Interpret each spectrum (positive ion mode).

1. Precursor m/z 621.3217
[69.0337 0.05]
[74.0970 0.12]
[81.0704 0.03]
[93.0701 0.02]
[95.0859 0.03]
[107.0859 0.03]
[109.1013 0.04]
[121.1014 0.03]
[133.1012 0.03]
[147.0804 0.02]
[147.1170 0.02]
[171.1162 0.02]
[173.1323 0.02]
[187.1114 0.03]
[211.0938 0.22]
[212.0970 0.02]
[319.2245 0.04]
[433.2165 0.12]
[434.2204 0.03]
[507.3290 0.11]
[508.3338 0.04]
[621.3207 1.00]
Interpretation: Small ions: 109.1013 C8H13+, 107.0859 C8H11+, 95.0859 C7H11+, 93.0701 C7H9+, 81.0704 C6H9+, 69.0337 C4H5O+. Retention time: 9.4 min.

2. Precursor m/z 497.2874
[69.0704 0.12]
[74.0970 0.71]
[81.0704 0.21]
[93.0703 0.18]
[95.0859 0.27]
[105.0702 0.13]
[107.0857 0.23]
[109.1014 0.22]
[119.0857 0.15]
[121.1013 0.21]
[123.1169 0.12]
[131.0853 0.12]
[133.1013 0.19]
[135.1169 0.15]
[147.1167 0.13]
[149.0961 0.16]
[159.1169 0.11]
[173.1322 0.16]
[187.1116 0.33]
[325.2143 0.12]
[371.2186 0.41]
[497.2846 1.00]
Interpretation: Small ions: 123.1169 C9H15+, 119.0857 C9H11+, 109.1014 C8H13+, 107.0857 C8H11+, 105.0702 C8H9+, 95.0859 C7H11+, 93.0703 C7H9+, 81.0704 C6H9+. Retention time: 9.4 min.

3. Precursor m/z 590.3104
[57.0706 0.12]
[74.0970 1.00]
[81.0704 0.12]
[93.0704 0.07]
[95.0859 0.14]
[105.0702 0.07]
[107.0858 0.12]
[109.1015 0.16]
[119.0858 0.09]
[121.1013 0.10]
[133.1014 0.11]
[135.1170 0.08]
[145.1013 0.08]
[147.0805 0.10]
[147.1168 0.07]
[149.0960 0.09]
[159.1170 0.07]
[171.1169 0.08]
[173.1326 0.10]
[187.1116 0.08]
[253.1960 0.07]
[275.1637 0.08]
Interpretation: Small ions: 119.0858 C9H11+, 109.1015 C8H13+, 107.0858 C8H11+, 105.0702 C8H9+, 95.0859 C7H11+, 93.0704 C7H9+. Retention time: 9.4 min.

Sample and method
Source given for the study: environmental samples
Mass spectrometer: Q Exactive HF
Preparation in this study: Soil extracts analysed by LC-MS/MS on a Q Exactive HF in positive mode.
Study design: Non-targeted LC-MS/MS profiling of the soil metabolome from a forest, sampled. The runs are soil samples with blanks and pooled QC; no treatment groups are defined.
Method: positive mode LC-MS/MS, Q Exactive HF
Setting: forest
Material: forest soil
Dataset: Tuebingen Forest Soil Meta-Metabolome
